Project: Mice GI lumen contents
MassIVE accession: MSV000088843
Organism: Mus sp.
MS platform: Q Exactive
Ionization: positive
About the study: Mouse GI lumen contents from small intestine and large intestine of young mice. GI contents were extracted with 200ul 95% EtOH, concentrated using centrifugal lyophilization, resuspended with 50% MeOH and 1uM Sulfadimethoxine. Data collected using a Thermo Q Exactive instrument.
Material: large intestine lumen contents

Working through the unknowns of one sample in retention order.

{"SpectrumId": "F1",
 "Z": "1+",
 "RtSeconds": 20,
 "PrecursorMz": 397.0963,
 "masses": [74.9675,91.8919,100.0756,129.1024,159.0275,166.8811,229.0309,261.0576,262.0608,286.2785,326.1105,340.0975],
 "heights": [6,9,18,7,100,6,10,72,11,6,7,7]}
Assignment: Tentative formulas, best first: C19H17N4O4S+ (67% of fragment height). Small ions: 129.1024 C6H13N2O+, 100.0756 C5H10NO+.

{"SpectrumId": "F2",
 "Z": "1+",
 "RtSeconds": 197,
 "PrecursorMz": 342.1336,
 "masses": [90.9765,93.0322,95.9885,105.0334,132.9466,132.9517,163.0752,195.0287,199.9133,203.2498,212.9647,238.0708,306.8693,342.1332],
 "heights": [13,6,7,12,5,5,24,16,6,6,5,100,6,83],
 "assignment": ["","","","C7H5O+","","","C10H11O2+ (C9H9NO3 lost)","C9H7O5+ (C10H13N lost)","","","","C11H12NO5+ (C8H8 lost)","","C19H20NO5+ (precursor)"]}
Assignment: Tentative composition C19H20NO5+.

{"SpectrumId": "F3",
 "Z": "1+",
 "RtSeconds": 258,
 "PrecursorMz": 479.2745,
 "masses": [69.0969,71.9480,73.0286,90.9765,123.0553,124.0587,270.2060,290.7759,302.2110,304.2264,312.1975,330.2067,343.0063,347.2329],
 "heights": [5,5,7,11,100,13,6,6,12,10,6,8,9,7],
 "assignment": ["","","C3H5O2+","","C6H7N2O+","","C15H28NO3+","","C19H28NO2+ (C6H11NO5 lost)","C19H30NO2+ (C6H9NO5 lost)","","C20H28NO3+ (C5H11NO4 lost)","","C20H31N2O3+ (C5H8O4 lost)"]}
Assignment: Tentative composition C25H39N2O7+.

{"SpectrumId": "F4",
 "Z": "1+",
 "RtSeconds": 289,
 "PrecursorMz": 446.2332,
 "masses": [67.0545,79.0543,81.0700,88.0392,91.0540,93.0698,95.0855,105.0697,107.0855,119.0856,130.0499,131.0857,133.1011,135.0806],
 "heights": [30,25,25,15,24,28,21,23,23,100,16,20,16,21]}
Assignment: Tentative formulas, best first: C28H32NO4+ (92% of fragment height). Small ions: 135.0806 C9H11O+, 133.1011 C10H13+, 131.0857 C10H11+, 130.0499 C5H8NO3+, 119.0856 C9H11+, 107.0855 C8H11+, 105.0697 C8H9+, 95.0855 C7H11+, 93.0698 C7H9+, 91.0540 C7H7+, 88.0392 C3H6NO2+, 81.0700 C6H9+, 79.0543 C6H7+, 67.0545 C5H7+. Possible markers: 91.0540 (benzyl or tropylium).

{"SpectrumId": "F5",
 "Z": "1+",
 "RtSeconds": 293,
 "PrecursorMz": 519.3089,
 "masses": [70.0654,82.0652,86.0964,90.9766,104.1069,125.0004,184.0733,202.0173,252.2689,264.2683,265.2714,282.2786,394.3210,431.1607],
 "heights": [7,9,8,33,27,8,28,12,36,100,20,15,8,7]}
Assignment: Small ions: 104.1069 C5H14NO+, 86.0964 C5H12N+, 82.0652 C5H8N+, 70.0654 C4H8N+. Possible markers: 104.1069 (choline).

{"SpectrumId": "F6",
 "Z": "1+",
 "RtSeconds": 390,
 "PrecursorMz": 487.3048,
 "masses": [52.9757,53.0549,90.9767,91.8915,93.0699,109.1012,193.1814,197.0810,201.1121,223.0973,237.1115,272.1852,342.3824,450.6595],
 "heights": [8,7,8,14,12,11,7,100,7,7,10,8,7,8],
 "assignment": ["","","","","C7H9+","C8H13+","","C10H13O4+","C10H17O4+","C12H15O4+","C13H17O4+","","",""]}
Assignment: Tentative composition C29H43O6+.

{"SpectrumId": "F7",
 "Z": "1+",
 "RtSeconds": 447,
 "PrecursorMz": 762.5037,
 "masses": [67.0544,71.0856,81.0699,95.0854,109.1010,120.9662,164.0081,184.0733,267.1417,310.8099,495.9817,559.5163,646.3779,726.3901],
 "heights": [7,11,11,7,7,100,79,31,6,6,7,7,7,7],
 "assignment": ["C5H7+","C5H11+","C6H9+","C7H11+","C8H13+","","C2H8NNaO4P+","","","","","","",""]}
Assignment: Composition C41H74NNaO8P+; not identified further.

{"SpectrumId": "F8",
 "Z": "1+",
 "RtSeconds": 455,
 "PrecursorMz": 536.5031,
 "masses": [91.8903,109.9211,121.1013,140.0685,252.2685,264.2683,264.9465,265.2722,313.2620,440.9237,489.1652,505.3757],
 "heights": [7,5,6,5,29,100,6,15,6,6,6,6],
 "assignment": ["","","C9H13+","","C17H34N+","C18H34N+","","","","","",""]}
Assignment: Tentatively the lipid Cer 34:2;O2 (C34H65NO3, [M+H]+). This scan alone may not settle the call.
